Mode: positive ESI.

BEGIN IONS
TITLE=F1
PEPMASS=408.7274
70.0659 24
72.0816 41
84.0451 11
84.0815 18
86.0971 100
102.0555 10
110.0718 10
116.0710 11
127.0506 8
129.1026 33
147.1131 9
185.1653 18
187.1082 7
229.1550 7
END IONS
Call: Fragments with one fitting formula: 147.1131 C6H15N2O2+, 127.0506 C5H7N2O2+, 116.0710 C5H10NO2+, 110.0718 C5H8N3+, 102.0555 C4H8NO2+, 86.0971 C5H12N+, 84.0815 C5H10N+, 84.0451 C4H6NO+, 72.0816 C4H10N+, 70.0659 C4H8N+. Often a marker: 86.0971 (leucine or isoleucine immonium), 84.0815 (lysine or pipecolate immonium), 70.0659 (proline immonium); isomers are possible. No formula scored well. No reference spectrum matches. Retention time: 8.1 min.

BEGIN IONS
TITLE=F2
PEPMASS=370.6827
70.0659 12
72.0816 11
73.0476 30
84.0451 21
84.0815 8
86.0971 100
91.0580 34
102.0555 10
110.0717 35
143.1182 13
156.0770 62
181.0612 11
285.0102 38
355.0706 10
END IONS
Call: Fragments with one fitting formula: 156.0770 C6H10N3O2+, 110.0717 C5H8N3+, 102.0555 C4H8NO2+, 86.0971 C5H12N+, 84.0815 C5H10N+, 84.0451 C4H6NO+, 72.0816 C4H10N+, 70.0659 C4H8N+. Often a marker: 110.0717 (histidine immonium), 86.0971 (leucine or isoleucine immonium), 84.0451 (glutamate or glutamine fragment); isomers are possible. No formula scored well. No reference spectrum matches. Retention time: 8.0 min.

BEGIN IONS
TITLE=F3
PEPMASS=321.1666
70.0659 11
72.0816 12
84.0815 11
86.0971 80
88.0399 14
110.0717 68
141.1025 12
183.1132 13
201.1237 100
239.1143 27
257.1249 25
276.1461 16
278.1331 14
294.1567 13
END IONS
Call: Mass differences fit HCN to 294.1567, CH3NO to 276.1461, C6H12O6 to 141.1025. Fragments with one fitting formula: 110.0717 C5H8N3+, 88.0399 C3H6NO2+, 86.0971 C5H12N+, 84.0815 C5H10N+, 72.0816 C4H10N+, 70.0659 C4H8N+. Often a marker: 110.0717 (histidine immonium), 86.0971 (leucine or isoleucine immonium); isomers are possible. No formula scored well. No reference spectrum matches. Retention time: 8.2 min.

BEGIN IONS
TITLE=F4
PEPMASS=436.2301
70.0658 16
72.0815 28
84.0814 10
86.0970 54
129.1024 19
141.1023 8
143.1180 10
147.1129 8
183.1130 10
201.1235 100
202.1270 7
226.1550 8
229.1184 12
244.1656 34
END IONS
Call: Fragments with one fitting formula: 147.1129 C6H15N2O2+, 86.0970 C5H12N+, 84.0814 C5H10N+, 72.0815 C4H10N+, 70.0658 C4H8N+. Often a marker: 86.0970 (leucine or isoleucine immonium), 70.0658 (proline immonium); isomers are possible. Ranked ion formulas (unconfirmed): C18H34N3O9+, score 0.10. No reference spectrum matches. Retention time: 8.2 min.

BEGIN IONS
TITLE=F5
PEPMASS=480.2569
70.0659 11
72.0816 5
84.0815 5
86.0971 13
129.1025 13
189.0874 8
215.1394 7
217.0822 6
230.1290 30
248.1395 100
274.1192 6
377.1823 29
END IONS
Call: Fragments with one fitting formula: 86.0971 C5H12N+, 84.0815 C5H10N+, 72.0816 C4H10N+, 70.0659 C4H8N+. No formula scored well. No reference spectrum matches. Retention time: 8.2 min.

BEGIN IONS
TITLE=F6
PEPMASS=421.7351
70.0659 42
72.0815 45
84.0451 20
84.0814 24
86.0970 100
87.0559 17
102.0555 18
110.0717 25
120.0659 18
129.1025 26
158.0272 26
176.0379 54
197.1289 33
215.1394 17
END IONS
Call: Fragments with one fitting formula: 120.0659 C4H10NO3+, 110.0717 C5H8N3+, 102.0555 C4H8NO2+, 87.0559 C3H7N2O+, 86.0970 C5H12N+, 84.0814 C5H10N+, 84.0451 C4H6NO+, 72.0815 C4H10N+, 70.0659 C4H8N+. Often a marker: 110.0717 (histidine immonium), 86.0970 (leucine or isoleucine immonium), 84.0814 (lysine or pipecolate immonium); isomers are possible. No formula scored well. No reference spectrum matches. Retention time: 8.1 min.

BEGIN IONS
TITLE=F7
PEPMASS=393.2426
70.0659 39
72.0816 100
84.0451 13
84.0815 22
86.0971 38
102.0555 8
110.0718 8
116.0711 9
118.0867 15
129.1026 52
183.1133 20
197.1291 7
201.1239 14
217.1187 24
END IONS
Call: Fragments with one fitting formula: 118.0867 C5H12NO2+, 116.0711 C5H10NO2+, 110.0718 C5H8N3+, 102.0555 C4H8NO2+, 86.0971 C5H12N+, 84.0815 C5H10N+, 84.0451 C4H6NO+, 72.0816 C4H10N+, 70.0659 C4H8N+. Often a marker: 86.0971 (leucine or isoleucine immonium), 84.0815 (lysine or pipecolate immonium), 70.0659 (proline immonium); isomers are possible. Ranked ion formulas (unconfirmed): C18H37N2O5S+, score 0.11. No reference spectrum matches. Retention time: 8.1 min.

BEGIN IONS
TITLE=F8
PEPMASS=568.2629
86.0970 5 C5H12N+
110.0717 8 C5H8N3+
136.0759 100 C8H10NO+
169.0612 5 C7H9N2O3+
187.0716 20 C7H11N2O4+
201.1238 5 C9H17N2O3+
219.1342 6 C9H19N2O4+
235.1441 11
296.1509 12
304.1296 13 C15H18N3O4+
324.1461 12 C16H22NO6+
332.1244 8 C16H18N3O5+
350.1349 21 C16H20N3O6+
END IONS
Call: C25H38N5O10+; most likely C25H37N5O10 as [M+H]+. No structure assigned. Retention time: 8.0 min.
Possible structures for C25H37N5O10 [M+H]+ (probability): 13% CC(C)C(NC(=O)C(Cc1ccc(O)cc1)NC(=O)CNC(=O)C(N)CCC(=O)O)C(=O)NC(C(=O)O)C(C)O (in silico); 87% none of these

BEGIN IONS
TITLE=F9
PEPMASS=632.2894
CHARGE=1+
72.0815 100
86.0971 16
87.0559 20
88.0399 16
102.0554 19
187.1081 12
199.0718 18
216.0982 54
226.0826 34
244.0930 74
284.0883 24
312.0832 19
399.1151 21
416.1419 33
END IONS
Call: Fragments with one fitting formula: 102.0554 C4H8NO2+, 88.0399 C3H6NO2+, 87.0559 C3H7N2O+, 86.0971 C5H12N+, 72.0815 C4H10N+. Often a marker: 86.0971 (leucine or isoleucine immonium); isomers are possible. No formula scored well. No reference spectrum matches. Retention time: 8.1 min.

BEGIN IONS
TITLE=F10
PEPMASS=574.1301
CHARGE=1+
70.0659 9 C4H8N+
72.0816 8 C4H10N+
86.0971 14 C5H12N+
97.0290 19 C5H5O2+
136.0620 100
213.0875 5
END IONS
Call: C19H25N7O12P+; most likely C19H24N7O12P as [M+H]+. No structure assigned. Retention time: 8.0 min.
Possible structures for C19H24N7O12P [M+H]+ (probability): 25% Nc1ncnc2c1ncn2C1OC(CO)C(OP(=O)(O)OCC2OC(n3ccc(=O)[nH]c3=O)C(O)C2O)C1O; 17% Uridylyladenosine, Nc1ncnc2c1ncn2C1OC(COP(=O)(O)OC2C(CO)OC(n3ccc(=O)[nH]c3=O)C2O)C(O)C1O; 58% none of these

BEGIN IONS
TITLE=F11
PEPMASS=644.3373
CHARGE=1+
72.0816 30 C4H10N+
86.0971 23 C5H12N+
87.0560 32 C3H7N2O+
132.1022 14 C6H14NO2+
169.0975 15 C8H13N2O2+
172.0720 43 C6H10N3O3+
186.0885 13 C7H12N3O3+
186.1240 100 C8H16N3O2+
214.1190 58 C9H16N3O3+
229.0935 85
283.1046 16
284.1247 14 C12H18N3O5+
300.1311 34
338.1464 16
END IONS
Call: C26H46N9O10+; most likely C26H45N9O10 as [M+H]+. No structure assigned. Retention time: 8.1 min.

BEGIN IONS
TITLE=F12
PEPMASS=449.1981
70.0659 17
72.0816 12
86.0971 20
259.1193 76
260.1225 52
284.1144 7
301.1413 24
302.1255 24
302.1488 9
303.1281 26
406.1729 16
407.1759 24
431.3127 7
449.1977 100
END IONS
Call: [M+H]+ of C19H25N7O6; best candidate, uncertain: NC1=NC2NCC(CNc3ccc(C(=O)NC(CCC(=O)O)C(=O)O)cc3)NC2C(=O)N1. The selected precursor is its M+1 isotope peak. Retention time: 8.1 min.

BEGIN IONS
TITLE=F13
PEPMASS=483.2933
70.0660 67 C4H8N+
72.0816 40 C4H10N+
84.0451 23 C4H6NO+
84.0815 47 C5H10N+
86.0971 79 C5H12N+
110.0718 100 C5H8N3+
116.0711 48 C5H10NO2+
120.0812 59 C8H10N+
129.1026 68 C6H13N2O+
136.0760 36 C8H10NO+
223.1557 65
239.1143 36 C10H15N4O3+
251.1507 42
465.2347 31
END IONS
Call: Best ion formula, uncertain: C22H39N6O6+. Another ion of the same compound would help confirm this. Retention time: 8.1 min.

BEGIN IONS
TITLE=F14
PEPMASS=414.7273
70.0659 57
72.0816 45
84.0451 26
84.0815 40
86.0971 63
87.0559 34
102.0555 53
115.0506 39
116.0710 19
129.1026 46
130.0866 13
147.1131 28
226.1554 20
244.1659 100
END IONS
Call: Fragments with one fitting formula: 147.1131 C6H15N2O2+, 116.0710 C5H10NO2+, 115.0506 C4H7N2O2+, 102.0555 C4H8NO2+, 87.0559 C3H7N2O+, 86.0971 C5H12N+, 84.0815 C5H10N+, 84.0451 C4H6NO+, 72.0816 C4H10N+, 70.0659 C4H8N+. Often a marker: 86.0971 (leucine or isoleucine immonium), 84.0815 (lysine or pipecolate immonium), 84.0451 (glutamate or glutamine fragment); isomers are possible. No formula scored well. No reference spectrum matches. Retention time: 8.0 min.

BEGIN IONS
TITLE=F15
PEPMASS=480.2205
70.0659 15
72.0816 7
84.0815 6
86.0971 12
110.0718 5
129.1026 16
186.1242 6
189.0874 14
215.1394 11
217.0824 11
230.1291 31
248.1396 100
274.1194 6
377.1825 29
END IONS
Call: Fragments with one fitting formula: 110.0718 C5H8N3+, 86.0971 C5H12N+, 84.0815 C5H10N+, 72.0816 C4H10N+, 70.0659 C4H8N+. Ranked ion formulas (unconfirmed): C19H34N3O11+, score 0.11. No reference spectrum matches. Retention time: 8.1 min.

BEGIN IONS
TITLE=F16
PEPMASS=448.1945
70.0659 5 C4H8N+
72.0815 3 C4H10N+
86.0970 6 C5H12N+
259.1190 83
284.1144 9
301.1410 31
302.1247 37 C14H16N5O3+
319.1517 8 C14H19N6O3+
406.1725 27 C18H24N5O6+ (CH2N2 lost)
448.1942 100 C19H26N7O6+ precursor
END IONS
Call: [M+H]+ of C19H25N7O6; best candidate, uncertain: NC1=NC2NCC(CNc3ccc(C(=O)NC(CCC(=O)O)C(=O)O)cc3)NC2C(=O)N1. Retention time: 8.1 min.
Possible structures for C19H25N7O6 [M+H]+ (probability): 57% NC1=NC2NCC(CNc3ccc(C(=O)NC(CCC(=O)O)C(=O)O)cc3)NC2C(=O)N1; 43% none of these

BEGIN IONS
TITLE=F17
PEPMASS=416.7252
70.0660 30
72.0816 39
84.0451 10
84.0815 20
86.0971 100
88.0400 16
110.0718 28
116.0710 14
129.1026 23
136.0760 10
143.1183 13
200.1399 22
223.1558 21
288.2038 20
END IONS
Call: Fragments with one fitting formula: 116.0710 C5H10NO2+, 110.0718 C5H8N3+, 88.0400 C3H6NO2+, 86.0971 C5H12N+, 84.0815 C5H10N+, 84.0451 C4H6NO+, 72.0816 C4H10N+, 70.0660 C4H8N+. Often a marker: 110.0718 (histidine immonium), 86.0971 (leucine or isoleucine immonium), 84.0815 (lysine or pipecolate immonium); isomers are possible. No formula scored well. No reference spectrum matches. Retention time: 8.1 min.

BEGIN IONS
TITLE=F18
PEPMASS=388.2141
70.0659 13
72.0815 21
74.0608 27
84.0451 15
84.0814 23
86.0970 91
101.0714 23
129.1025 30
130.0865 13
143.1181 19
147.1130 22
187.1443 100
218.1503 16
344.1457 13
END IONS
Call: Fragments with one fitting formula: 147.1130 C6H15N2O2+, 101.0714 C4H9N2O+, 86.0970 C5H12N+, 84.0814 C5H10N+, 84.0451 C4H6NO+, 74.0608 C3H8NO+, 72.0815 C4H10N+, 70.0659 C4H8N+. Often a marker: 86.0970 (leucine or isoleucine immonium), 84.0814 (lysine or pipecolate immonium), 84.0451 (glutamate or glutamine fragment); isomers are possible. No formula scored well. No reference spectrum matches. Retention time: 8.0 min.

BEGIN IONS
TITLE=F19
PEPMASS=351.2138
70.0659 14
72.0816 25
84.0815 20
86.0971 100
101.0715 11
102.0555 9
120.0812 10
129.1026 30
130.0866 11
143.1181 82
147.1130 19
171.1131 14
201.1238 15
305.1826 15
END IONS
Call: Fragments with one fitting formula: 147.1130 C6H15N2O2+, 120.0812 C8H10N+, 102.0555 C4H8NO2+, 101.0715 C4H9N2O+, 86.0971 C5H12N+, 84.0815 C5H10N+, 72.0816 C4H10N+, 70.0659 C4H8N+. Often a marker: 86.0971 (leucine or isoleucine immonium), 84.0815 (lysine or pipecolate immonium); isomers are possible. Ranked ion formulas (unconfirmed): C15H31N2O7+, score 0.14. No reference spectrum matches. Retention time: 8.1 min.

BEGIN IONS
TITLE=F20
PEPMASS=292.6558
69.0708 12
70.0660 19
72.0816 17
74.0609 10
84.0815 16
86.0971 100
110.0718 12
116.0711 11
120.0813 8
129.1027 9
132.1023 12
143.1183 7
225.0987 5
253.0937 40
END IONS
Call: Fragments with one fitting formula: 86.0971 C5H12N+, 84.0815 C5H10N+, 74.0609 C3H8NO+, 72.0816 C4H10N+, 70.0660 C4H8N+, 69.0708 C5H9+. Often a marker: 86.0971 (leucine or isoleucine immonium), 84.0815 (lysine or pipecolate immonium), 70.0660 (proline immonium); isomers are possible. No formula scored well. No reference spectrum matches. Retention time: 8.0 min.

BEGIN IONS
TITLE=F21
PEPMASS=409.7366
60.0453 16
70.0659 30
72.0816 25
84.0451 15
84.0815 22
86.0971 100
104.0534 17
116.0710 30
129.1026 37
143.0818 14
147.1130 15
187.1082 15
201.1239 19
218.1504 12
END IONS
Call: Fragments with one fitting formula: 147.1130 C6H15N2O2+, 143.0818 C6H11N2O2+, 116.0710 C5H10NO2+, 86.0971 C5H12N+, 84.0815 C5H10N+, 84.0451 C4H6NO+, 72.0816 C4H10N+, 70.0659 C4H8N+, 60.0453 C2H6NO+. Often a marker: 86.0971 (leucine or isoleucine immonium), 84.0815 (lysine or pipecolate immonium), 84.0451 (glutamate or glutamine fragment); isomers are possible. No formula scored well. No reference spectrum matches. Retention time: 8.1 min.

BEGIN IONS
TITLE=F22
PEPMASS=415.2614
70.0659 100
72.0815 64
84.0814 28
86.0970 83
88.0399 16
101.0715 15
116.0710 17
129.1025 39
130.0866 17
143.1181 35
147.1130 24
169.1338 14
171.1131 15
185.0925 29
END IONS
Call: Fragments with one fitting formula: 147.1130 C6H15N2O2+, 116.0710 C5H10NO2+, 101.0715 C4H9N2O+, 88.0399 C3H6NO2+, 86.0970 C5H12N+, 84.0814 C5H10N+, 72.0815 C4H10N+, 70.0659 C4H8N+. Often a marker: 86.0970 (leucine or isoleucine immonium), 84.0814 (lysine or pipecolate immonium), 70.0659 (proline immonium); isomers are possible. Ranked ion formulas (unconfirmed): C24H35N2O4+, score 0.11. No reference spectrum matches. Retention time: 8.1 min.

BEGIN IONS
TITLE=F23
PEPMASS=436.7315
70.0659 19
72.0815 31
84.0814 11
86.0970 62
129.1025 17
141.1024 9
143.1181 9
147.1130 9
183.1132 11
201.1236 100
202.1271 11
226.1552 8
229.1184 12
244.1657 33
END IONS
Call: Fragments with one fitting formula: 147.1130 C6H15N2O2+, 86.0970 C5H12N+, 84.0814 C5H10N+, 72.0815 C4H10N+, 70.0659 C4H8N+. Often a marker: 86.0970 (leucine or isoleucine immonium), 70.0659 (proline immonium); isomers are possible. No formula scored well. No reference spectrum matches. Retention time: 8.2 min.

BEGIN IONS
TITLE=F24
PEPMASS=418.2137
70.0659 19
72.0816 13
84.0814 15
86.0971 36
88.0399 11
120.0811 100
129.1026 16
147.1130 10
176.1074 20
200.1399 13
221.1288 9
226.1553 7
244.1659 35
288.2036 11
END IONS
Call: Fragments with one fitting formula: 147.1130 C6H15N2O2+, 120.0811 C8H10N+, 88.0399 C3H6NO2+, 86.0971 C5H12N+, 84.0814 C5H10N+, 72.0816 C4H10N+, 70.0659 C4H8N+. Often a marker: 120.0811 (phenylalanine immonium), 86.0971 (leucine or isoleucine immonium), 70.0659 (proline immonium); isomers are possible. Ranked ion formulas (unconfirmed): C25H28N3O3+, score 0.25. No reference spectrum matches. Retention time: 8.0 min.

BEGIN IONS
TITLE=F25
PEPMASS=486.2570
70.0659 46 C4H8N+
72.0816 19 C4H10N+
84.0451 5 C4H6NO+
84.0815 8 C5H10N+
86.0970 58 C5H12N+
116.0710 12 C5H10NO2+
120.0812 9 C8H10N+
129.1026 12 C6H13N2O+
155.0817 28 C7H11N2O2+
157.0974 5 C7H13N2O2+
187.0725 13 C7H11N2O4+
187.1080 100 C8H15N2O3+
231.0979 6 C9H15N2O5+
268.1662 10 C13H22N3O3+
END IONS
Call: C21H36N5O8+; most likely C21H35N5O8 as [M+H]+. No structure assigned. Retention time: 8.1 min.

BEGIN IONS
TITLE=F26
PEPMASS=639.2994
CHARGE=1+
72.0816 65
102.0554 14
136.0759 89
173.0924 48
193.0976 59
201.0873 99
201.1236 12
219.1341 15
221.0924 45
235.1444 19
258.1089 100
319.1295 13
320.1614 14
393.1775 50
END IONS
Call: Fragments with one fitting formula: 173.0924 C7H13N2O3+, 102.0554 C4H8NO2+, 72.0816 C4H10N+. No formula scored well. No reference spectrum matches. Retention time: 8.0 min.

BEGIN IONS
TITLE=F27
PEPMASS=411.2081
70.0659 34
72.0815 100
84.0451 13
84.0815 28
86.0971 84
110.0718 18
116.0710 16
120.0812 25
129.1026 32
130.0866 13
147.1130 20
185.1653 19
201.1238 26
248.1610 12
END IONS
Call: Fragments with one fitting formula: 147.1130 C6H15N2O2+, 120.0812 C8H10N+, 116.0710 C5H10NO2+, 110.0718 C5H8N3+, 86.0971 C5H12N+, 84.0815 C5H10N+, 84.0451 C4H6NO+, 72.0815 C4H10N+, 70.0659 C4H8N+. Often a marker: 120.0812 (phenylalanine immonium), 110.0718 (histidine immonium), 86.0971 (leucine or isoleucine immonium); isomers are possible. Ranked ion formulas (unconfirmed): C15H31N4O9+, score 0.12. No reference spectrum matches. Retention time: 8.2 min.

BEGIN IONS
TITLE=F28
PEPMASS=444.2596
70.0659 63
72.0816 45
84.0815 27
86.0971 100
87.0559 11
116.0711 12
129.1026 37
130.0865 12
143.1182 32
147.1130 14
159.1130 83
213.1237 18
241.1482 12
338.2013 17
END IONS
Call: Fragments with one fitting formula: 147.1130 C6H15N2O2+, 116.0711 C5H10NO2+, 87.0559 C3H7N2O+, 86.0971 C5H12N+, 84.0815 C5H10N+, 72.0816 C4H10N+, 70.0659 C4H8N+. Often a marker: 86.0971 (leucine or isoleucine immonium), 84.0815 (lysine or pipecolate immonium), 70.0659 (proline immonium); isomers are possible. No formula scored well. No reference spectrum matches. Retention time: 8.0 min.

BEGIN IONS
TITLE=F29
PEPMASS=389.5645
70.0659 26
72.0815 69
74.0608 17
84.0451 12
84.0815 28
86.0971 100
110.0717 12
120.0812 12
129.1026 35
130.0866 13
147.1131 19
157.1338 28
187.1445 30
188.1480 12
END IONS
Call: Fragments with one fitting formula: 147.1131 C6H15N2O2+, 120.0812 C8H10N+, 110.0717 C5H8N3+, 86.0971 C5H12N+, 84.0815 C5H10N+, 84.0451 C4H6NO+, 74.0608 C3H8NO+, 72.0815 C4H10N+, 70.0659 C4H8N+. Often a marker: 86.0971 (leucine or isoleucine immonium), 84.0815 (lysine or pipecolate immonium), 70.0659 (proline immonium); isomers are possible. No formula scored well. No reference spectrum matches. Retention time: 8.0 min.

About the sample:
Sample origin: Mus musculus
MS platform: Q-Exactive
Study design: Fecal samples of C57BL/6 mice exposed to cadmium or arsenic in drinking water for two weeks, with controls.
Method: nanoLC Q-Exactive positive DDA
Strain: C57BL/6
Medium: drinking water
Time: 2 weeks exposure
Material: feces
Data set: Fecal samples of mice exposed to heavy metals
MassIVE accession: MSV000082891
